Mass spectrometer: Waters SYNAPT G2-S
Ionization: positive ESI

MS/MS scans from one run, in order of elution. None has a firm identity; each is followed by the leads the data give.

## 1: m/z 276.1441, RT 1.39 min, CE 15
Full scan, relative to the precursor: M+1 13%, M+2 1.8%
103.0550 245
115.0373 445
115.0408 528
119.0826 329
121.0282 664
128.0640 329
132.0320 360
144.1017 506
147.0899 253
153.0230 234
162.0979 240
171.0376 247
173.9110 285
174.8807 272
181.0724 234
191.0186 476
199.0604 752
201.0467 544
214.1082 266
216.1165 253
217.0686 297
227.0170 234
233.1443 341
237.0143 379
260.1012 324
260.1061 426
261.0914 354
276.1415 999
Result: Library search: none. No confident formula. Losses from the precursor: C5H8O4 to 144.1017. Fragments with one fitting formula: 103.0550 C8H7+.

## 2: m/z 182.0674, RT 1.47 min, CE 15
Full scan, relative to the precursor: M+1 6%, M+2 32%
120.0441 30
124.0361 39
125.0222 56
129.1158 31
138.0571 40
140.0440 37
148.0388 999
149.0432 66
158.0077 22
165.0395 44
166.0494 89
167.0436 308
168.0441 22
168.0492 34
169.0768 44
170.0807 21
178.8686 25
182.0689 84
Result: Ion C6H8N5O2+, likely [M+H]+ of C6H7N5O2; structure open.
Assigned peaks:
- 182.0689 precursor
- 165.0395 C6H5N4O2+

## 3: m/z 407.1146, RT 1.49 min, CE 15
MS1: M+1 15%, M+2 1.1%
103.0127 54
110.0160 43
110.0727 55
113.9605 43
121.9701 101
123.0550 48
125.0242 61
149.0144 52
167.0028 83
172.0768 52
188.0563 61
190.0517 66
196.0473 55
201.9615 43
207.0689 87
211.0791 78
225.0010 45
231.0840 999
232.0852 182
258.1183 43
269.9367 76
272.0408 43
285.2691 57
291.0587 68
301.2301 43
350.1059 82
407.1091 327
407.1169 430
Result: Tentative composition C14H24NaO12+. A better scan would help confirm this.
Assigned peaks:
- 407.1169 precursor
- 231.0840 C8H16NaO6+
- 125.0242 C6H5O3+

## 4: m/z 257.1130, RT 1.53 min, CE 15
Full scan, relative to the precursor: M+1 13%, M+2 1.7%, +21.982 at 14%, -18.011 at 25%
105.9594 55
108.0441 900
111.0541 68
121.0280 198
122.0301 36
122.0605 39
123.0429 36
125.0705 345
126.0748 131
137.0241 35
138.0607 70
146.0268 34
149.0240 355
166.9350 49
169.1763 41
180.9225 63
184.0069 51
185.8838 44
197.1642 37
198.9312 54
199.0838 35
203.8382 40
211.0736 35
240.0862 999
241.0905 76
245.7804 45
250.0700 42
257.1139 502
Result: Tentative composition C11H17N2O5+.
Assigned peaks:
- 257.1139 precursor
- 240.0862 C11H14NO5+
- 149.0240 C8H5O3+
- 125.0705 C6H9N2O+
- 121.0280 C7H5O2+
- 111.0541 C5H7N2O+
- 108.0441 C6H6NO+
Chance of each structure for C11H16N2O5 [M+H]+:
- 1-(beta-Ribofuranosyl)-1,4-dihydronicotinamide, NC(=O)C1=CN(C2OC(CO)C(O)C2O)C=CC1: 47%
- none of these: 53%

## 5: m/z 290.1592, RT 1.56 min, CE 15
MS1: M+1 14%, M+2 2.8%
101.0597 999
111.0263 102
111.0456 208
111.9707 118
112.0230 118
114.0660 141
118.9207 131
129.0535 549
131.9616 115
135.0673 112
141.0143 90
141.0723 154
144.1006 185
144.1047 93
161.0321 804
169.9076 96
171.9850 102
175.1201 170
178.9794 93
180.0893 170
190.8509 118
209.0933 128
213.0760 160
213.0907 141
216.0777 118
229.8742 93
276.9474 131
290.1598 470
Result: Tentative composition C13H24NO6+. A better scan would help confirm this.
Assigned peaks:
- 290.1598 precursor
- 213.0760 C10H13O5+
- 144.1006 C7H14NO2+
- 129.0535 C6H9O3+
- 112.0230 CH6NO5+
- 101.0597 C5H9O2+

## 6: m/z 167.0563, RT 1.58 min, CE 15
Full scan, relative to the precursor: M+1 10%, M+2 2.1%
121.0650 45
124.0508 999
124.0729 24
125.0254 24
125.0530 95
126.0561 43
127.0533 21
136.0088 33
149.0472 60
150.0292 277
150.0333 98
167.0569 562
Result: Ion C6H7N4O2+, likely [M+H]+ of C6H6N4O2; structure open. Class: Imidazopyrimidines. A better scan would help confirm this.
Assigned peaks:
- 167.0569 precursor
- 150.0292 C6H4N3O2+
- 149.0472 C6H5N4O+
- 124.0508 C5H6N3O+
Chance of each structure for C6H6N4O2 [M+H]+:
- 7-methylxanthine, Cn1cnc2nc(O)nc(O)c21: 44%
- 3-Methylxanthine, Cn1c(=O)[nH]c(=O)c2[nH]cnc21: 6%
- 9-Methylxanthine, Cn1cnc2c(=O)[nH]c(=O)[nH]c21: 3%
- none of these: 47%

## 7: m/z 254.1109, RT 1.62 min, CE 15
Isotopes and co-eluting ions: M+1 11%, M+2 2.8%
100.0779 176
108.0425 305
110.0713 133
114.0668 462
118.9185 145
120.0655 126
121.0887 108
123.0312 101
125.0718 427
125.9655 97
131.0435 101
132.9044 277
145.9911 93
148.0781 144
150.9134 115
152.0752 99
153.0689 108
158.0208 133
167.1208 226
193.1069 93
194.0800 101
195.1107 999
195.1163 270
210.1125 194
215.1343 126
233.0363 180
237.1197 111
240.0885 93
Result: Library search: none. No confident formula. Fragments with one fitting formula: 120.0655 C4H10NO3+.

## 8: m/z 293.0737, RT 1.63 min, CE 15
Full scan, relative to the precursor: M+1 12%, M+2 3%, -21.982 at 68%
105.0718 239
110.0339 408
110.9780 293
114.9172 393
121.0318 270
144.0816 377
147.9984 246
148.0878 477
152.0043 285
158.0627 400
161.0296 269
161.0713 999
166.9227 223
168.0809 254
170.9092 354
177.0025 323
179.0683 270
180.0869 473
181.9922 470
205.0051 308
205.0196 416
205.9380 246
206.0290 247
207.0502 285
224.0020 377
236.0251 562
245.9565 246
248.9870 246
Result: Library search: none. No confident formula. Fragments with one fitting formula: 144.0816 C10H10N+, 110.0339 C4H4N3O+.

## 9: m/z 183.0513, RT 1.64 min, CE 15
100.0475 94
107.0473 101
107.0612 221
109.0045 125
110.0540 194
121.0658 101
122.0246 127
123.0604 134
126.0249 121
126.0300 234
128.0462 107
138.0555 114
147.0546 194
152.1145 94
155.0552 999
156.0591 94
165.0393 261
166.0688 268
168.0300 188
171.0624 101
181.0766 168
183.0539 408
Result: Tentatively 1-methyluric acid, Cn1c(=O)[nH]c2[nH]c(=O)[nH]c2c1=O or a related isomer (C6H6N4O3, [M+H]+).

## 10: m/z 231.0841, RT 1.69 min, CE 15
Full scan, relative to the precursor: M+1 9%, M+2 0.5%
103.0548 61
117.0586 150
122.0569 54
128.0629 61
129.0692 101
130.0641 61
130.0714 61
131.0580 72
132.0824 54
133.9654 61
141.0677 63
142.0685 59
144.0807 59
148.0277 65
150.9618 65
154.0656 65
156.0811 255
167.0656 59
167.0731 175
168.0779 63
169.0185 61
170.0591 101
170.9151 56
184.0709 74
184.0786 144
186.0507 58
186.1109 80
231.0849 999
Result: Tentative composition C10H15O6+. May be an in-source fragment.

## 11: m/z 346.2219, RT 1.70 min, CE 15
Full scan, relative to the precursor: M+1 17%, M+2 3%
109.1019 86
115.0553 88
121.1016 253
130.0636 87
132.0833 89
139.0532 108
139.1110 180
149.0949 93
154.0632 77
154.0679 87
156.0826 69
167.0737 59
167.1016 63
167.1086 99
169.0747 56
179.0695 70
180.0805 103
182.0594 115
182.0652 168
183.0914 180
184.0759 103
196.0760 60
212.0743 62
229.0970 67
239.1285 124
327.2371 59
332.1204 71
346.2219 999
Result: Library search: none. No confident formula. Fragments with one fitting formula: 121.1016 C9H13+, 115.0553 C9H7+, 109.1019 C8H13+.

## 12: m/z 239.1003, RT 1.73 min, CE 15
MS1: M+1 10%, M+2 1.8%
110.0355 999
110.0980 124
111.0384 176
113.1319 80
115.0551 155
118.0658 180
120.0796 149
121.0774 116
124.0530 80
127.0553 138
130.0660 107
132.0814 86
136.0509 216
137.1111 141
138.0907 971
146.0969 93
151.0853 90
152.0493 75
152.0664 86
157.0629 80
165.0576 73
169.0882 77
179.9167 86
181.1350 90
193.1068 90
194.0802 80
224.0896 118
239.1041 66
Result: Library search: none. No confident formula.

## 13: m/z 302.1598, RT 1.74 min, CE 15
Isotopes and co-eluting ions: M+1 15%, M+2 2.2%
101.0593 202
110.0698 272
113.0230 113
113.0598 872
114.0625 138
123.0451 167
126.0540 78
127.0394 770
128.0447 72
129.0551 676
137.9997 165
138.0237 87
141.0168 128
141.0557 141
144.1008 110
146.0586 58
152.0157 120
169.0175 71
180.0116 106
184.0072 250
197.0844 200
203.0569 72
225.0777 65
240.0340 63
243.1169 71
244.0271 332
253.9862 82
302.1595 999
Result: Tentative composition C14H24NO6+.
Assigned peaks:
- 302.1595 precursor
- 225.0777 C11H13O5+
- 203.0569 C8H11O6+
- 144.1008 C7H14NO2+
- 141.0557 C7H9O3+
- 129.0551 C6H9O3+
- 127.0394 C6H7O3+
- 126.0540 C6H8NO2+
- 123.0451 C7H7O2+
- 113.0598 C6H9O2+
- 113.0230 C5H5O3+
- 101.0593 C5H9O2+

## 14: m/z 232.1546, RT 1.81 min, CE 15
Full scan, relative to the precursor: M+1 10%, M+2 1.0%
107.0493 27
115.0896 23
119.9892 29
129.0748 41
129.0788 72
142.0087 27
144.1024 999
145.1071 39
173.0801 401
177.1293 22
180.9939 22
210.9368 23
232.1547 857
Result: Tentative composition C11H22NO4+.
Assigned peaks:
- 232.1547 precursor
- 173.0801 C8H13O4+
- 144.1024 C7H14NO2+

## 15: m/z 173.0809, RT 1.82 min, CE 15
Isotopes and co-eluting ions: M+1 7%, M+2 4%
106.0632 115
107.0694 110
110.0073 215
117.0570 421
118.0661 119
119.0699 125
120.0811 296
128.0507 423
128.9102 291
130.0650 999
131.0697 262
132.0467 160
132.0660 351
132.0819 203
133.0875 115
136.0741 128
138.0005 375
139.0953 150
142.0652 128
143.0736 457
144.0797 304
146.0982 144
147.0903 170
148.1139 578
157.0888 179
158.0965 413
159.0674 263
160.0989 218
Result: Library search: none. No confident formula. Fragments with one fitting formula: 132.0660 C5H10NO3+, 130.0650 C9H8N+, 120.0811 C8H10N+, 119.0699 C5H11O3+, 107.0694 C4H11O3+. Often a marker: 130.0650 (indole methylene), 120.0811 (phenylalanine immonium); isomers are possible.

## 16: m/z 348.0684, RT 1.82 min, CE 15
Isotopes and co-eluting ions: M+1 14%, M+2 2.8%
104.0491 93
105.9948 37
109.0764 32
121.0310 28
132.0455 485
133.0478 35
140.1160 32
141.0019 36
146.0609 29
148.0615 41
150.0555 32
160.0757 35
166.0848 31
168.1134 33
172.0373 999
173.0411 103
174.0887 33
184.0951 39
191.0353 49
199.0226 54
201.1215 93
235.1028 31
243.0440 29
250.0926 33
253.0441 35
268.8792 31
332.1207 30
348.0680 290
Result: Ion C14H15NNaO8+, likely [M+Na]+ of C14H15NO8; structure open.
Assigned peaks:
- 348.0680 precursor
- 191.0353 C10H7O4+
- 172.0373 C8H7NNaO2+
- 148.0615 C5H10NO4+
- 132.0455 C8H6NO+
- 104.0491 C7H6N+
Chance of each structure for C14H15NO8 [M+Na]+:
- Dihyroxy-1H-indole glucuronide I, O=C(O)C1OC(Oc2cc3[nH]ccc3cc2O)C(O)C(O)C1O: 5%
- O=C(O)C1OC(OC2C=NOc3ccccc32)C(O)C(O)C1O (in silico): 5%
- none of these: 90%

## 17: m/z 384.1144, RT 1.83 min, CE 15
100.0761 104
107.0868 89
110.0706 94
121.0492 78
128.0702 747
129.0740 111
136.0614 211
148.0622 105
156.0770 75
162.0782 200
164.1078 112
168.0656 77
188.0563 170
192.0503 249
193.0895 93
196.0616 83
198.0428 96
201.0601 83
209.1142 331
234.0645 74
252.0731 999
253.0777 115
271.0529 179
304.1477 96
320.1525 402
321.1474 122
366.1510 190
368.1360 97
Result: Likely S-N6-succinyladenosine, O=C(O)CC(Nc1ncnc2c1ncn2C1OC(CO)C(O)C1O)C(=O)O (C14H17N5O8, [M+H]+). The spectrum may be mixed.
Assigned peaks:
- 252.0731 C9H10N5O4+
- 201.0601 C5H13O8+
- 168.0656 C8H10NO3+
- 164.1078 C10H14NO+
- 162.0782 C7H8N5+
- 156.0770 C6H10N3O2+
- 148.0622 C6H6N5+
- 128.0702 C6H10NO2+
- 121.0492 C4H9O4+
- 110.0706 C5H8N3+
- 107.0868 C8H11+
- 100.0761 C5H10NO+
Chance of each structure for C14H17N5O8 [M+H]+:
- S-N6-succinyladenosine, O=C(O)CC(Nc1ncnc2c1ncn2C1OC(CO)C(O)C1O)C(=O)O: 83%
- none of these: 17%

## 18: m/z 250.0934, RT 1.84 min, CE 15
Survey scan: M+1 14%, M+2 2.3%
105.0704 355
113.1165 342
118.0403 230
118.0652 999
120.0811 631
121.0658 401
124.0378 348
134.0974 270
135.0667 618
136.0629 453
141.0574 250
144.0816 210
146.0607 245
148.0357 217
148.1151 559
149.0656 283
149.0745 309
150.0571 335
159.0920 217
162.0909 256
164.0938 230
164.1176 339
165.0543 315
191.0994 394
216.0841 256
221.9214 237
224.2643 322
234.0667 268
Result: Ion C10H12N5O3+, likely [M+H]+ of C10H11N5O3; structure open. A better scan would help confirm this.
Assigned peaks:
- 164.0938 C7H10N5+
- 136.0629 C5H6N5+
- 135.0667 C6H7N4+
- 120.0811 C8H10N+
- 118.0652 C8H8N+
- 118.0403 C6H4N3+

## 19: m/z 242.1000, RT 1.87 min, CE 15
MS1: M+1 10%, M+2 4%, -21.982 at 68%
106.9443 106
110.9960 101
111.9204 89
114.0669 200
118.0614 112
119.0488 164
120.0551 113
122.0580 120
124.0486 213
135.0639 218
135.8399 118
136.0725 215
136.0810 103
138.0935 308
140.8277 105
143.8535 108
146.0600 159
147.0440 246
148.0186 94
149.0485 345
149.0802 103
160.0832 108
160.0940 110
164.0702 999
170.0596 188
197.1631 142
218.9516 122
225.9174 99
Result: Likely pantothenic acid, CC(C)(CO)C(O)C(=O)NCCC(=O)O (C9H17NO5, [M+Na]+). Another ion of the same compound would help confirm this.
Assigned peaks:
- 164.0702 C9H10NO2+
- 149.0802 C6H13O4+
- 147.0440 C9H7O2+
- 146.0600 C9H8NO+
- 136.0725 C6H11NNaO+
- 135.0639 C5H11O4+
- 122.0580 C5H9NNaO+
- 119.0488 C8H7O+
- 118.0614 C6H9NNa+
